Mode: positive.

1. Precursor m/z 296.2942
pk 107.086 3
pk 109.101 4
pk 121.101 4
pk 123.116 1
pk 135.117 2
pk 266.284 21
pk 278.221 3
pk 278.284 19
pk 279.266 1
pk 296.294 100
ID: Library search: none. No formula scored well. Small ions: 123.116 C9H15+, 109.101 C8H13+. Observed at 306 s.

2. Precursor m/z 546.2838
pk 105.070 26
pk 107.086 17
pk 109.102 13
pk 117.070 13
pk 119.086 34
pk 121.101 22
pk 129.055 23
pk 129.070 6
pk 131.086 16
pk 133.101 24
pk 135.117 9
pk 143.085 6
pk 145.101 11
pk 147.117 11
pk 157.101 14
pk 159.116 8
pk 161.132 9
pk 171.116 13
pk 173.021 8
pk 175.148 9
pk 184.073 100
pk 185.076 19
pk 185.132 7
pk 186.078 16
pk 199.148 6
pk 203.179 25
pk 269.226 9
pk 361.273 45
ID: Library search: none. No formula scored well. Small ions: 171.116 C13H15+, 161.132 C12H17+, 159.116 C12H15+, 157.101 C12H13+, 147.117 C11H15+, 145.101 C11H13+, 143.085 C11H11+, 135.117 C10H15+, 133.101 C10H13+, 131.086 C10H11+, 129.070 C10H9+, 129.055 C6H9O3+, 121.101 C9H13+, 119.086 C9H11+, 117.070 C9H9+, 109.102 C8H13+, 107.086 C8H11+, 105.070 C8H9+. Observed at 309 s.

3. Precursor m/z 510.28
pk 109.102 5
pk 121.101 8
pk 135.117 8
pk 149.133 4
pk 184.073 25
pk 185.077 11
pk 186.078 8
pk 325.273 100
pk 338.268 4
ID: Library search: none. No formula scored well. Small ions: 135.117 C10H15+, 121.101 C9H13+. Observed at 310 s.

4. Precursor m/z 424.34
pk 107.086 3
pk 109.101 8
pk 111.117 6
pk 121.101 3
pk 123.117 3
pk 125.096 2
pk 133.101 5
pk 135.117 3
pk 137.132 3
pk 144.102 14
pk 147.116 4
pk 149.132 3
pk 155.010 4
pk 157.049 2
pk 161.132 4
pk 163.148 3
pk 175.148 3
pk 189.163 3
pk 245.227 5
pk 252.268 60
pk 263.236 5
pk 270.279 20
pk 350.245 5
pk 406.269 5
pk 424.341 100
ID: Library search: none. No formula scored well. Small ions: 161.132 C12H17+, 147.116 C11H15+, 144.102 C7H14NO2+, 135.117 C10H15+, 133.101 C10H13+, 123.117 C9H15+, 121.101 C9H13+, 111.117 C8H15+, 109.101 C8H13+, 107.086 C8H11+. Observed at 314 s.

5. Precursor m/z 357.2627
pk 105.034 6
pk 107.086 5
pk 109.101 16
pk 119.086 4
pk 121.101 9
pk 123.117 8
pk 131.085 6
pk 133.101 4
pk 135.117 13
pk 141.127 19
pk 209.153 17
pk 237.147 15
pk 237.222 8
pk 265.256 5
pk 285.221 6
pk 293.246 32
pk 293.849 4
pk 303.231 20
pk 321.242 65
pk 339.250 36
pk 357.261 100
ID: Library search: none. No formula scored well. Small ions: 141.127 C9H17O+, 135.117 C10H15+, 133.101 C10H13+, 131.085 C10H11+, 123.117 C9H15+, 121.101 C9H13+, 119.086 C9H11+, 109.101 C8H13+, 107.086 C8H11+. Observed at 317 s.

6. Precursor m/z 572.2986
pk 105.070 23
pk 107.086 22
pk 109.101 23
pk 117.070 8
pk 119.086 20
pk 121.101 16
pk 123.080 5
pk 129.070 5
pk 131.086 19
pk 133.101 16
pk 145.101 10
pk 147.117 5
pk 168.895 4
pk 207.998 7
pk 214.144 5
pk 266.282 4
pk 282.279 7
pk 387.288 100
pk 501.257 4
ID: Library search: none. No formula scored well. Small ions: 147.117 C11H15+, 145.101 C11H13+, 133.101 C10H13+, 131.086 C10H11+, 129.070 C10H9+, 121.101 C9H13+, 119.086 C9H11+, 117.070 C9H9+, 109.101 C8H13+, 107.086 C8H11+, 105.070 C8H9+. Observed at 317 s.

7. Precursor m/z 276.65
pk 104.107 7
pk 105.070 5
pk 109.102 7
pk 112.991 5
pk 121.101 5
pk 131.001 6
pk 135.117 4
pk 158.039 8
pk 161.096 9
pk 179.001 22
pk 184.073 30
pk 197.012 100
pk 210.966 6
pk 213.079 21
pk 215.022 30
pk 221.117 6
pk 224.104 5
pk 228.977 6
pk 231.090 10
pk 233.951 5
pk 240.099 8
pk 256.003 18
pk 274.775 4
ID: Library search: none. No formula scored well. Observed at 321 s.

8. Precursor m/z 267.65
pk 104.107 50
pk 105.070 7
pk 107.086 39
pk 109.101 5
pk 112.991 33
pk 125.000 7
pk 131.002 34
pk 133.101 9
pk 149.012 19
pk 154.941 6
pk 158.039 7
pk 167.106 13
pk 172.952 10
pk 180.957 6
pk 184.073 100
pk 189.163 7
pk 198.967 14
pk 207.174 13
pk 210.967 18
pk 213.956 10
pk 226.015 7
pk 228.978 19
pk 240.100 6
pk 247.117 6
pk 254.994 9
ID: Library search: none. No formula scored well. Observed at 322 s.

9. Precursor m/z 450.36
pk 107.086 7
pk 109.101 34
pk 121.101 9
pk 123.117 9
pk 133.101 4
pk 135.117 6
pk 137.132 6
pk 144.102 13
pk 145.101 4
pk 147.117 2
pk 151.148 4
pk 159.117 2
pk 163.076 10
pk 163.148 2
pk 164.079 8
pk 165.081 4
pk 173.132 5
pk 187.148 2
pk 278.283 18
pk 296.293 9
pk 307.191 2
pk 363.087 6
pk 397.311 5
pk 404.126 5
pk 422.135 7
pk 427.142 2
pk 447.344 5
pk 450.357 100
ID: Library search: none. No formula scored well. Small ions: 173.132 C13H17+, 163.148 C12H19+, 159.117 C12H15+, 151.148 C11H19+, 147.117 C11H15+, 145.101 C11H13+, 144.102 C7H14NO2+, 137.132 C10H17+, 135.117 C10H15+, 133.101 C10H13+, 123.117 C9H15+, 121.101 C9H13+, 109.101 C8H13+, 107.086 C8H11+. Observed at 324 s.

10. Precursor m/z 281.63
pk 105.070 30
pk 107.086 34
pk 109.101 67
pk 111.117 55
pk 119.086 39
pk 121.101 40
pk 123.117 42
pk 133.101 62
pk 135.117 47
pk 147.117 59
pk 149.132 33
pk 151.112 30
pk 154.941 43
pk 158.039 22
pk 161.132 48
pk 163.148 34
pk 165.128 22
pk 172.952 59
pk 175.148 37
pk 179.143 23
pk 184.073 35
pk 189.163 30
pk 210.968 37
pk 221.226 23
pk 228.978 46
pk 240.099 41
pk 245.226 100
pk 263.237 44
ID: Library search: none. No formula scored well. Observed at 325 s.

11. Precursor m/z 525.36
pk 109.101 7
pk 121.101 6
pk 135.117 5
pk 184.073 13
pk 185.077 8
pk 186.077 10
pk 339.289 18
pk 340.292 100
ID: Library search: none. No formula scored well. Small ions: 121.101 C9H13+, 109.101 C8H13+. Observed at 325 s.

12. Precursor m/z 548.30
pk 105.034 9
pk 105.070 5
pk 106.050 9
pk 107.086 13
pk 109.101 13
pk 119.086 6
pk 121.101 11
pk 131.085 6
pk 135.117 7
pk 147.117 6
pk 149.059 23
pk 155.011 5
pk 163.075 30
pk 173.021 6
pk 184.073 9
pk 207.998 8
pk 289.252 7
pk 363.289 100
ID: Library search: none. No formula scored well. Small ions: 147.117 C11H15+, 135.117 C10H15+, 131.085 C10H11+, 121.101 C9H13+, 119.086 C9H11+, 109.101 C8H13+, 107.086 C8H11+, 106.050 C3H8NO3+, 105.070 C8H9+. Observed at 325 s.

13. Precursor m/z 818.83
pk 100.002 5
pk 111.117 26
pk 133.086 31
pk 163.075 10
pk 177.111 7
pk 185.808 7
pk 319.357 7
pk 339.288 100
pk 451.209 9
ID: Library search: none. No formula scored well. Small ions: 133.086 C6H13O3+, 111.117 C8H15+. Often a marker: 133.086 (polyethylene glycol unit); isomers are possible. Observed at 332 s.

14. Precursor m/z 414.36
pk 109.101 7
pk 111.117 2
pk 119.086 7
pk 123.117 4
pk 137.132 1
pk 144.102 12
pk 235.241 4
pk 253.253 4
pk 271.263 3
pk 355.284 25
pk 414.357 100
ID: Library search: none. No formula scored well. Small ions: 144.102 C7H14NO2+, 123.117 C9H15+, 119.086 C9H11+, 111.117 C8H15+, 109.101 C8H13+. Observed at 333 s.

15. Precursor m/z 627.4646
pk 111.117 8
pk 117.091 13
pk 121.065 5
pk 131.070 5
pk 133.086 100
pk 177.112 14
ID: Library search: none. No formula scored well. Small ions: 133.086 C6H13O3+, 131.070 C6H11O3+, 117.091 C6H13O2+, 111.117 C8H15+. Often a marker: 133.086 (polyethylene glycol unit); isomers are possible. Observed at 340 s.

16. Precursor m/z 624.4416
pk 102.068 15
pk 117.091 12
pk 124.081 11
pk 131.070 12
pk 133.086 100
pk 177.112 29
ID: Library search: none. No formula scored well. Small ions: 133.086 C6H13O3+, 131.070 C6H11O3+, 117.091 C6H13O2+. Often a marker: 133.086 (polyethylene glycol unit); isomers are possible. Observed at 350 s.

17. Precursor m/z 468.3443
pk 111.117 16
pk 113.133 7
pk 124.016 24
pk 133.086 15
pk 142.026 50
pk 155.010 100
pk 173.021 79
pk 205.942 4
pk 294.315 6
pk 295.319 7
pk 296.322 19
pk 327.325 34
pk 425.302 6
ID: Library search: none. No formula scored well. Small ions: 133.086 C6H13O3+, 113.133 C8H17+, 111.117 C8H15+. Observed at 356 s.

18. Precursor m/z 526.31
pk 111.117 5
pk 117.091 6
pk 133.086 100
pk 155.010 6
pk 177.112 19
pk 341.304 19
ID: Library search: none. No formula scored well. Small ions: 133.086 C6H13O3+, 117.091 C6H13O2+. Often a marker: 133.086 (polyethylene glycol unit); isomers are possible. Observed at 361 s.

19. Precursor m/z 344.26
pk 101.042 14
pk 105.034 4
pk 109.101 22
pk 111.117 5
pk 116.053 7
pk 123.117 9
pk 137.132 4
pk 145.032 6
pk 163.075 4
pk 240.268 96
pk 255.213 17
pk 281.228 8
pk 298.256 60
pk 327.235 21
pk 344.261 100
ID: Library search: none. No formula scored well. Small ions: 123.117 C9H15+, 111.117 C8H15+, 109.101 C8H13+. Observed at 364 s.

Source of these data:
Listed for the study as a whole: Homo sapiens, Felis catus
Mass spectrometer: qExactive
Sample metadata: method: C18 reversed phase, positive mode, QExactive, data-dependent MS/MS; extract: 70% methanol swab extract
Project: Fermentation Festival Samples GNPS
Tags: Fermentation
